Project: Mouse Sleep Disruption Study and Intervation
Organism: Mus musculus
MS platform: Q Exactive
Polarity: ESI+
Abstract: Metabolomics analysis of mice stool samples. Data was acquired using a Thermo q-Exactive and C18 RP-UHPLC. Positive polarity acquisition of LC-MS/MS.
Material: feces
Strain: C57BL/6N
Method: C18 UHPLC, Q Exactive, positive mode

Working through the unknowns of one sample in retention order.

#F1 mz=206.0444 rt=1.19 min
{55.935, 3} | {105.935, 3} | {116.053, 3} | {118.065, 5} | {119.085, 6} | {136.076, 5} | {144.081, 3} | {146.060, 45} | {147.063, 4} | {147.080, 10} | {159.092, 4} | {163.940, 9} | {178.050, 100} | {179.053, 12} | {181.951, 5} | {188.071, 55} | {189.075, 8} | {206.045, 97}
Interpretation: [M+H]+ of C10H7NO4, probably xanthurenic acid, O=C(O)c1cc(O)c2cccc(O)c2n1. Class: Quinolines and derivatives. Estimated probability 0.74.
Structure candidates for C10H7NO4 [M+H]+, most likely first: xanthurenic acid, O=C(O)c1cc(O)c2cccc(O)c2n1, p=0.74; something else, p=0.26
Annotated peaks: 206.045: C10H8NO4+ (precursor); 178.050: C9H8NO3+; 118.065: C8H8N+

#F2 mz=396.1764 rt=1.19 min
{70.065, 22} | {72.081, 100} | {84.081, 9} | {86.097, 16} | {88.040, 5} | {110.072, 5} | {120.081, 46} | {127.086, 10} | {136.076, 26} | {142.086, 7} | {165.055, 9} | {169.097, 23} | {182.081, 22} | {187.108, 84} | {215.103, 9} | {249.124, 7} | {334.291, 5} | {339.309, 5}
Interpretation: Tentatively Asp-Val-Tyr, CC(C)C(NC(=O)C(N)CC(=O)O)C(=O)NC(Cc1ccc(O)cc1)C(=O)O or a related isomer (C18H25N3O7, [M+H]+). Class: Polypeptides. Estimated probability 0.60.
Structure candidates for C18H25N3O7 [M+H]+, most likely first: Asp-Val-Tyr, CC(C)C(NC(=O)C(N)CC(=O)O)C(=O)NC(Cc1ccc(O)cc1)C(=O)O, p=0.60; Val-Asp-Tyr, CC(C)C(N)C(=O)NC(CC(=O)O)C(=O)NC(Cc1ccc(O)cc1)C(=O)O, p=0.06; something else, p=0.34
Annotated peaks: 249.124: C13H17N2O3+; 215.103: C9H15N2O4+; 187.108: C8H15N2O3+; 182.081: C9H12NO3+; 169.097: C8H13N2O2+; 165.055: C9H9O3+; 142.086: C7H12NO2+; 136.076: C8H10NO+; 127.086: C6H11N2O+; 120.081: C8H10N+; 110.072: C5H8N3+; 88.040: C3H6NO2+; 86.097: C5H12N+; 84.081: C5H10N+; 72.081: C4H10N+; 70.065: C4H8N+

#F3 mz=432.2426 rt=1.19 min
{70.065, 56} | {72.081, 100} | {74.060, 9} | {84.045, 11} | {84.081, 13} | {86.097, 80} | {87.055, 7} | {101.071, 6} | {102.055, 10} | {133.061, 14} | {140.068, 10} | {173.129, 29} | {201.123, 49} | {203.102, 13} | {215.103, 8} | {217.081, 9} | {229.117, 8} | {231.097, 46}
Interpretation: Ion C18H34N5O7+, likely [M+H]+ of C18H33N5O7; structure open. Estimated probability 0.81.
Annotated peaks: 231.097: C9H15N2O5+; 217.081: C8H13N2O5+; 215.103: C9H15N2O4+; 203.102: C8H15N2O4+; 201.123: C9H17N2O3+; 173.129: C8H17N2O2+; 133.061: C4H9N2O3+; 102.055: C4H8NO2+; 101.071: C4H9N2O+; 87.055: C3H7N2O+; 86.097: C5H12N+; 84.081: C5H10N+; 84.045: C4H6NO+; 74.060: C3H8NO+; 72.081: C4H10N+; 70.065: C4H8N+

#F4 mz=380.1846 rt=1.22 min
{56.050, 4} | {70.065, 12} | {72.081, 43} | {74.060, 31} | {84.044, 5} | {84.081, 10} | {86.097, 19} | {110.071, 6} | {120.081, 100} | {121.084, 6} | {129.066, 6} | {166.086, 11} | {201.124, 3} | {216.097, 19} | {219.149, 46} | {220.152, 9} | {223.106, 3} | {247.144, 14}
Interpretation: Fragments with one fitting formula: 129.066 C5H9N2O2+, 120.081 C8H10N+, 86.097 C5H12N+, 84.081 C5H10N+, 84.044 C4H6NO+, 74.060 C3H8NO+, 72.081 C4H10N+, 70.065 C4H8N+. Formula candidates: C15H30N3O6S+ (score 0.22, explains 94%). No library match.

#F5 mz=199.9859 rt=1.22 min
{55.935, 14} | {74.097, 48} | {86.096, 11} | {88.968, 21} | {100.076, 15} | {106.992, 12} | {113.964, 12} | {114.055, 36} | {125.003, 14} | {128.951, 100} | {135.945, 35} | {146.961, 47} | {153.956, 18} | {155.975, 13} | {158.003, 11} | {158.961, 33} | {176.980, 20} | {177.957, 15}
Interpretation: Likely iron adduct ion: FeC5H8N2O3+. A better scan would help confirm this. Estimated probability 0.89.

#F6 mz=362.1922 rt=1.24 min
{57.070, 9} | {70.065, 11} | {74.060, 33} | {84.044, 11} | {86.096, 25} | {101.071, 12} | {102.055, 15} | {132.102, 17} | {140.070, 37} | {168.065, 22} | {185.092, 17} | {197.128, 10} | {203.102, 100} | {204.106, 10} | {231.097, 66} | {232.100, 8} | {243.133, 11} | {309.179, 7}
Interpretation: Tentatively Thr-Glu-Ile, CCC(C)C(NC(=O)C(CCC(=O)O)NC(=O)C(N)C(C)O)C(=O)O or a related isomer (C15H27N3O7, [M+H]+). Class: Polypeptides. Estimated probability 0.51.
Structure candidates for C15H27N3O7 [M+H]+, most likely first: Thr-Glu-Leu, CC(C)CC(NC(=O)C(CCC(=O)O)NC(=O)C(N)C(C)O)C(=O)O, p=0.25; Thr-Glu-Ile, CCC(C)C(NC(=O)C(CCC(=O)O)NC(=O)C(N)C(C)O)C(=O)O, p=0.09; something else, p=0.66
Annotated peaks: 243.133: C11H19N2O4+; 231.097: C9H15N2O5+; 203.102: C8H15N2O4+; 197.128: C10H17N2O2+; 185.092: C8H13N2O3+; 168.065: C8H10NO3+; 140.070: C7H10NO2+; 132.102: C6H14NO2+; 102.055: C4H8NO2+; 101.071: C4H9N2O+; 86.096: C5H12N+; 84.044: C4H6NO+; 74.060: C3H8NO+; 70.065: C4H8N+; 57.070: C4H9+

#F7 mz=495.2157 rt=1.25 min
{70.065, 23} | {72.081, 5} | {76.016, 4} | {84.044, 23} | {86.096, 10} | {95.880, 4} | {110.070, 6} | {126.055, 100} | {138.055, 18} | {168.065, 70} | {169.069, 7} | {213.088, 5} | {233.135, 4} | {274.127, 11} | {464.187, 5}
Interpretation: Ion C20H35N2O12+, likely [M+H]+ of C20H34N2O12; structure open. Class: Organooxygen compounds. Estimated probability 0.72.
Annotated peaks: 274.127: C12H20NO6+; 213.088: C9H13N2O4+; 168.065: C8H10NO3+; 138.055: C7H8NO2+; 126.055: C6H8NO2+; 86.096: C5H12N+; 84.044: C4H6NO+; 72.081: C4H10N+; 70.065: C4H8N+

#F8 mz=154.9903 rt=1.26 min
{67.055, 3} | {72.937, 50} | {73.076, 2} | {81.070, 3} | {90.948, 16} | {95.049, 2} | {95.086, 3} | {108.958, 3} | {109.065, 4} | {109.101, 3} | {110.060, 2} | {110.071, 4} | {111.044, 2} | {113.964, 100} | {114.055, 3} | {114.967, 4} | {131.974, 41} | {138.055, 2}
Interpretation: Likely inorganic or metal-containing ion. Estimated probability 0.80.

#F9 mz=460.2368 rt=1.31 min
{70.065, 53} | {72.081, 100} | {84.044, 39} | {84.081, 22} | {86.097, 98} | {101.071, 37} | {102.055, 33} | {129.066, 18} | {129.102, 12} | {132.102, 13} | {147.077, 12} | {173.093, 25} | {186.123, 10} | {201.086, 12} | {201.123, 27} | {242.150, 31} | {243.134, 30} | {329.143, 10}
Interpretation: Ion C19H34N5O8+, likely [M+H]+ of C19H33N5O8; structure open. Estimated probability 0.84.
Annotated peaks: 243.134: C11H19N2O4+; 242.150: C11H20N3O3+; 201.123: C9H17N2O3+; 201.086: C8H13N2O4+; 186.123: C8H16N3O2+; 173.093: C7H13N2O3+; 147.077: C5H11N2O3+; 132.102: C6H14NO2+; 129.102: C6H13N2O+; 129.066: C5H9N2O2+; 102.055: C4H8NO2+; 101.071: C4H9N2O+; 86.097: C5H12N+; 84.081: C5H10N+; 84.044: C4H6NO+; 72.081: C4H10N+; 70.065: C4H8N+

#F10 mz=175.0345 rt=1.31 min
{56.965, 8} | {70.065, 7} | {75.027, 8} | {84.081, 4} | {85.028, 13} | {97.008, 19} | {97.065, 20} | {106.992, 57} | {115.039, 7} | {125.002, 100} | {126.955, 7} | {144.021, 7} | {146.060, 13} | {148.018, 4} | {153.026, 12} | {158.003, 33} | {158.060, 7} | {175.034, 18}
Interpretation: Formula: undetermined. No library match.

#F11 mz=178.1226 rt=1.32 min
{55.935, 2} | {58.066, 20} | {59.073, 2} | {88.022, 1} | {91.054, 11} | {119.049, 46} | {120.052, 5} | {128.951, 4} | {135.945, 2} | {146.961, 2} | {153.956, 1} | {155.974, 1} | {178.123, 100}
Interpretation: [M]+ of C11H16NO, probably trimethyl(phenacyl)azanium, C[N+](C)(C)CC(=O)c1ccccc1. A better scan would help confirm this. Estimated probability 0.72.
Structure candidates for C11H16NO [M]+, most likely first: trimethyl(phenacyl)azanium, C[N+](C)(C)CC(=O)c1ccccc1, p=0.72; something else, p=0.28
Annotated peaks: 178.123: C11H16NO+ (precursor); 119.049: C8H7O+ (piece *CC(=O)c1ccccc1); 91.054: C7H7+; 58.066: C3H8N+ dimethyliminium

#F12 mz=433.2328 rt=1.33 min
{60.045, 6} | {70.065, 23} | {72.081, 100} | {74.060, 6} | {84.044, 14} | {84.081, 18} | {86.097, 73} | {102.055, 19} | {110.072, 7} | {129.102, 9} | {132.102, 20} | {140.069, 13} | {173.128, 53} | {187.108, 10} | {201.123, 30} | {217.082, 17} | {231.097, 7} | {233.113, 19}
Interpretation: Fragments with one fitting formula: 102.055 C4H8NO2+, 86.097 C5H12N+, 84.081 C5H10N+, 84.044 C4H6NO+, 74.060 C3H8NO+, 72.081 C4H10N+, 70.065 C4H8N+, 60.045 C2H6NO+. Formula candidates: C23H33N2O6+ (score 0.46, explains 96%). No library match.

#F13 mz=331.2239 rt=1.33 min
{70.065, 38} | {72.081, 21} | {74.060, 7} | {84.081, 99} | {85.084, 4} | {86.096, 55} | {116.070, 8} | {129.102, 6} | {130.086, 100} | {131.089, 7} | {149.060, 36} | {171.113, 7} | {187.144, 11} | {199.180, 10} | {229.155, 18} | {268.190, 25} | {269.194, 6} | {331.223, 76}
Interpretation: Ion C16H31N2O5+, likely [M+H]+ of C16H30N2O5; structure open. Estimated probability 0.74.
Annotated peaks: 331.223: C16H31N2O5+ (precursor); 268.190: C15H26NO3+; 229.155: C11H21N2O3+; 199.180: C11H23N2O+; 187.144: C9H19N2O2+; 171.113: C8H15N2O2+; 149.060: C9H9O2+; 130.086: C6H12NO2+; 129.102: C6H13N2O+; 116.070: C5H10NO2+; 86.096: C5H12N+; 84.081: C5H10N+; 74.060: C3H8NO+; 72.081: C4H10N+; 70.065: C4H8N+

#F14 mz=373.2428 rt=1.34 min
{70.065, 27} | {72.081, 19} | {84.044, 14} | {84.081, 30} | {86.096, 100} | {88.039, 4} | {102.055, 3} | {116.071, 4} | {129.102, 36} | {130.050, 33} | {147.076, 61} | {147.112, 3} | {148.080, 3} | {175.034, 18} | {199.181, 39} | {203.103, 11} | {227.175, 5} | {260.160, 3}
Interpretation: Tentatively Ile-Ile-Gln, CCC(C)C(N)C(=O)NC(C(=O)NC(CCC(N)=O)C(=O)O)C(C)CC or a related isomer (C17H32N4O5, [M+H]+). Estimated probability 0.52.
Structure candidates for C17H32N4O5 [M+H]+, most likely first: Ile-Ile-Gln, CCC(C)C(N)C(=O)NC(C(=O)NC(CCC(N)=O)C(=O)O)C(C)CC, p=0.12; Ile-Leu-Gln, CCC(C)C(N)C(=O)NC(CC(C)C)C(=O)NC(CCC(N)=O)C(=O)O, p=0.04; Leu-Leu-Gln, CC(C)CC(N)C(=O)NC(CC(C)C)C(=O)NC(CCC(N)=O)C(=O)O, p=0.03; something else, p=0.81
Annotated peaks: 227.175: C12H23N2O2+; 203.103: C8H15N2O4+; 199.181: C11H23N2O+; 175.034: C5H7N2O5+; 147.076: C5H11N2O3+; 130.050: C5H8NO3+; 129.102: C6H13N2O+; 86.096: C5H12N+; 84.081: C5H10N+; 84.044: C4H6NO+; 72.081: C4H10N+; 70.065: C4H8N+

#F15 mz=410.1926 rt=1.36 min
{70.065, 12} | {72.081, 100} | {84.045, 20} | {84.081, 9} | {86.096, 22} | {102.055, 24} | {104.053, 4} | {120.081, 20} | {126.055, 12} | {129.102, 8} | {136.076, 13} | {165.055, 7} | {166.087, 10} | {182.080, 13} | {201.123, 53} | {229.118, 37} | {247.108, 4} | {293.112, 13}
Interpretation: Tentatively Glu-Val-Tyr, CC(C)C(NC(=O)C(N)CCC(=O)O)C(=O)NC(Cc1ccc(O)cc1)C(=O)O or a related isomer (C19H27N3O7, [M+H]+). Estimated probability 0.52.
Structure candidates for C19H27N3O7 [M+H]+, most likely first: Val-Glu-Tyr, CC(C)C(N)C(=O)NC(CCC(=O)O)C(=O)NC(Cc1ccc(O)cc1)C(=O)O, p=0.15; Glu-Val-Tyr, CC(C)C(NC(=O)C(N)CCC(=O)O)C(=O)NC(Cc1ccc(O)cc1)C(=O)O, p=0.09; something else, p=0.76
Annotated peaks: 293.112: C14H17N2O5+; 247.108: C13H15N2O3+; 229.118: C10H17N2O4+; 201.123: C9H17N2O3+; 182.080: C9H12NO3+; 166.087: C9H12NO2+; 165.055: C9H9O3+; 136.076: C8H10NO+; 129.102: C6H13N2O+; 126.055: C6H8NO2+; 120.081: C8H10N+; 102.055: C4H8NO2+; 86.096: C5H12N+; 84.081: C5H10N+; 84.045: C4H6NO+; 72.081: C4H10N+; 70.065: C4H8N+

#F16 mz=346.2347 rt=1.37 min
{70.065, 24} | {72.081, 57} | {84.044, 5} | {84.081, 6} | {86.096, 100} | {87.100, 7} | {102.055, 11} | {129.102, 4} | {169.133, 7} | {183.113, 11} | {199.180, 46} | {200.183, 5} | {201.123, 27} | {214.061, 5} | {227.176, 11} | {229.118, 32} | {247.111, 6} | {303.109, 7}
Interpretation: Tentatively Leu-Thr-Ile, CCC(C)C(NC(=O)C(NC(=O)C(N)CC(C)C)C(C)O)C(=O)O or a related isomer (C16H31N3O5, [M+H]+). Class: Polypeptides. Estimated probability 0.51.
Annotated peaks: 229.118: C10H17N2O4+; 227.176: C12H23N2O2+; 201.123: C9H17N2O3+; 199.180: C11H23N2O+; 183.113: C9H15N2O2+; 169.133: C9H17N2O+; 129.102: C6H13N2O+; 102.055: C4H8NO2+; 86.096: C5H12N+; 84.081: C5H10N+; 84.044: C4H6NO+; 72.081: C4H10N+; 70.065: C4H8N+

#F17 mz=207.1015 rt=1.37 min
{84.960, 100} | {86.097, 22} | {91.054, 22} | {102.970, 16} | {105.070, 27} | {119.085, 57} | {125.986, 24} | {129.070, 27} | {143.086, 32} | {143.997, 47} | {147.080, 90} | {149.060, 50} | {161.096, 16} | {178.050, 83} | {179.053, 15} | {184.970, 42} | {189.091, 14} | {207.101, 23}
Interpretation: Losses from the precursor: H2O to 189.091, CH2O2 to 161.096, C2H4O2 to 147.080, CH2O2 + H2O to 143.086. Fragments with one fitting formula: 143.086 C11H11+, 129.070 C10H9+, 119.085 C9H11+, 105.070 C8H9+, 91.054 C7H7+, 86.097 C5H12N+. Formula: undetermined. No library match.

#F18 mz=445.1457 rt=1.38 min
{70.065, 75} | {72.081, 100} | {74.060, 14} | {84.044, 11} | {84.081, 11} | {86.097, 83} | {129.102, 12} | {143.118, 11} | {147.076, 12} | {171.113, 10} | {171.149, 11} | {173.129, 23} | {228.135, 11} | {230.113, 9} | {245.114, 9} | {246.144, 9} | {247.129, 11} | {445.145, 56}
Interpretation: Fragments with one fitting formula: 147.076 C5H11N2O3+, 143.118 C7H15N2O+, 86.097 C5H12N+, 84.081 C5H10N+, 84.044 C4H6NO+, 74.060 C3H8NO+, 72.081 C4H10N+, 70.065 C4H8N+. Formula candidates: C18H25N2O11+ (score 0.30, explains 96%). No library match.

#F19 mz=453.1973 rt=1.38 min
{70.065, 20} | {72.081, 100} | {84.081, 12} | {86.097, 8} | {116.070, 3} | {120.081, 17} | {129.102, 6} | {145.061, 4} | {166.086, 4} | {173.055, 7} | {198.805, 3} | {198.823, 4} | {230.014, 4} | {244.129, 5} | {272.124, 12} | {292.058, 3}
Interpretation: Fragments with one fitting formula: 173.055 C6H9N2O4+, 120.081 C8H10N+, 86.097 C5H12N+, 84.081 C5H10N+, 72.081 C4H10N+, 70.065 C4H8N+. Formula candidates: C20H29N4O8+ (score 0.28, explains 88%). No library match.

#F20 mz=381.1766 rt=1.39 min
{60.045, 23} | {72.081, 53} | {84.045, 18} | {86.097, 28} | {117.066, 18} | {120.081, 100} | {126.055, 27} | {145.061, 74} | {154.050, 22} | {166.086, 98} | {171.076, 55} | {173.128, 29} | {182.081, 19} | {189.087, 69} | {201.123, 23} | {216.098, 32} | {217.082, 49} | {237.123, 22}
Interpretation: Tentatively Asn-Thr-Phe, CC(O)C(NC(=O)C(N)CC(N)=O)C(=O)NC(Cc1ccccc1)C(=O)O or a related isomer (C17H24N4O6, [M+H]+). A better scan would help confirm this. Estimated probability 0.60.
Structure candidates for C17H24N4O6 [M+H]+, most likely first: Asn-Thr-Phe, CC(O)C(NC(=O)C(N)CC(N)=O)C(=O)NC(Cc1ccccc1)C(=O)O, p=0.60; something else, p=0.40
Annotated peaks: 237.123: C12H17N2O3+; 217.082: C8H13N2O5+; 216.098: C8H14N3O4+; 201.123: C9H17N2O3+; 189.087: C7H13N2O4+; 182.081: C9H12NO3+; 173.128: C8H17N2O2+; 171.076: C7H11N2O3+; 166.086: C9H12NO2+; 154.050: C7H8NO3+; 145.061: C5H9N2O3+; 126.055: C6H8NO2+; 120.081: C8H10N+; 117.066: C4H9N2O2+; 86.097: C5H12N+; 84.045: C4H6NO+; 72.081: C4H10N+; 60.045: C2H6NO+

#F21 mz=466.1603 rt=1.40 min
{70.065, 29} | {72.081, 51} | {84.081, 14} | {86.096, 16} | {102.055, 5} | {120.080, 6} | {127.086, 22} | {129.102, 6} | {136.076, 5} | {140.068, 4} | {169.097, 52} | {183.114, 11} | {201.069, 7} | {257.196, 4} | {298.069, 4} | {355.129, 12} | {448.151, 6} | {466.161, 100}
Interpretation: Losses from the precursor: H2O to 448.151. Fragments with one fitting formula: 169.097 C8H13N2O2+, 136.076 C8H10NO+, 129.102 C6H13N2O+, 120.080 C8H10N+, 102.055 C4H8NO2+, 86.096 C5H12N+, 84.081 C5H10N+, 72.081 C4H10N+, 70.065 C4H8N+. Formula: undetermined. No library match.

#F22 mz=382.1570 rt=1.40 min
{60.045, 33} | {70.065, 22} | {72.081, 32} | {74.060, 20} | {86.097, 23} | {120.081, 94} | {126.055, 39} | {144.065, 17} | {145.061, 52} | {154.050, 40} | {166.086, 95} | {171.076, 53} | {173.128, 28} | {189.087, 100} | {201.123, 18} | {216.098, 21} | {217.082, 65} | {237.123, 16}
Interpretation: Fragments with one fitting formula: 171.076 C7H11N2O3+, 154.050 C7H8NO3+, 145.061 C5H9N2O3+, 144.065 C6H10NO3+, 126.055 C6H8NO2+, 120.081 C8H10N+, 86.097 C5H12N+, 74.060 C3H8NO+, 72.081 C4H10N+, 70.065 C4H8N+, 60.045 C2H6NO+. Formula: undetermined. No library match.

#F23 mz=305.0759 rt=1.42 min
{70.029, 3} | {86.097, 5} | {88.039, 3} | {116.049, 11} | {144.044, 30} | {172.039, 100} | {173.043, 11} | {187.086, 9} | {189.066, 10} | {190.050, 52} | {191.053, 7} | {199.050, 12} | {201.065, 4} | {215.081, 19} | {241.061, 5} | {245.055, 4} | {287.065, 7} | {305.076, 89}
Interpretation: Tentatively 2-(2-oxo-1,2-dihydroquinoline-4-carboxamido)succinic acid, O=C(O)CC(NC(=O)c1cc(O)nc2ccccc12)C(=O)O or a related isomer (C14H12N2O6, [M+H]+). Class: Carboxylic acids and derivatives. Estimated probability 0.50.
Structure candidates for C14H12N2O6 [M+H]+, most likely first: 2-(2-oxo-1,2-dihydroquinoline-4-carboxamido)succinic acid, O=C(O)CC(NC(=O)c1cc(O)nc2ccccc12)C(=O)O, p=0.30; something else, p=0.70
Annotated peaks: 305.076: C14H13N2O6+ (precursor); 287.065: C14H11N2O5+; 241.061: C13H9N2O3+; 215.081: C12H11N2O2+; 199.050: C11H7N2O2+; 190.050: C10H8NO3+; 189.066: C10H9N2O2+; 187.086: C11H11N2O+; 172.039: C10H6NO2+; 144.044: C9H6NO+; 116.049: C8H6N+

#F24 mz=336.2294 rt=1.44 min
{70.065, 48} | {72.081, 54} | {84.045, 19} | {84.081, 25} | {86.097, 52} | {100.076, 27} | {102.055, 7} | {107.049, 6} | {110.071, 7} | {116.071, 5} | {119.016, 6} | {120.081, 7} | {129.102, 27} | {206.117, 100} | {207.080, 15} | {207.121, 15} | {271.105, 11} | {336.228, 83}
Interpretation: Ion C18H30N3O3+, likely [M+H]+ of C18H29N3O3; structure open. Estimated probability 0.75.
Structure candidates for C18H29N3O3 [M+H]+, most likely first: CC(=O)NCCCCNCCCNC(=O)CCc1ccc(O)cc1 (in silico), p=0.15; CC(=O)NCCCNCCCCNC(=O)CCc1ccc(O)cc1 (in silico), p=0.03; something else, p=0.82
Annotated peaks: 336.228: C18H30N3O3+ (precursor); 206.117: C12H16NO2+; 129.102: C6H13N2O+; 120.081: C8H10N+; 116.071: C5H10NO2+; 110.071: C5H8N3+; 107.049: C7H7O+; 102.055: C4H8NO2+; 100.076: C5H10NO+; 86.097: C5H12N+; 84.081: C5H10N+; 84.045: C4H6NO+; 72.081: C4H10N+; 70.065: C4H8N+

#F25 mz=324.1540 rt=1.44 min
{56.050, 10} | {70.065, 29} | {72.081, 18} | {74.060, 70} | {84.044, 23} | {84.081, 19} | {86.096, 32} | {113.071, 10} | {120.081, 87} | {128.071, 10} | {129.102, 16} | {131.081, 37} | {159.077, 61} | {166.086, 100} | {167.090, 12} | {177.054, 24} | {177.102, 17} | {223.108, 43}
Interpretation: [M+H]+ of C15H21N3O5; probably Thr-Gly-Phe, CC(O)C(N)C(=O)NCC(=O)NC(Cc1ccccc1)C(=O)O or a near isomer. Estimated probability 0.74.
Structure candidates for C15H21N3O5 [M+H]+, most likely first: Thr-Gly-Phe, CC(O)C(N)C(=O)NCC(=O)NC(Cc1ccccc1)C(=O)O, p=0.74; something else, p=0.26
Annotated peaks: 223.108: C11H15N2O3+; 177.102: C10H13N2O+; 177.054: C10H9O3+; 166.086: C9H12NO2+; 159.077: C6H11N2O3+; 131.081: C5H11N2O2+; 129.102: C6H13N2O+; 128.071: C6H10NO2+; 120.081: C8H10N+; 113.071: C5H9N2O+; 86.096: C5H12N+; 84.081: C5H10N+; 84.044: C4H6NO+; 74.060: C3H8NO+; 72.081: C4H10N+; 70.065: C4H8N+; 56.050: C3H6N+
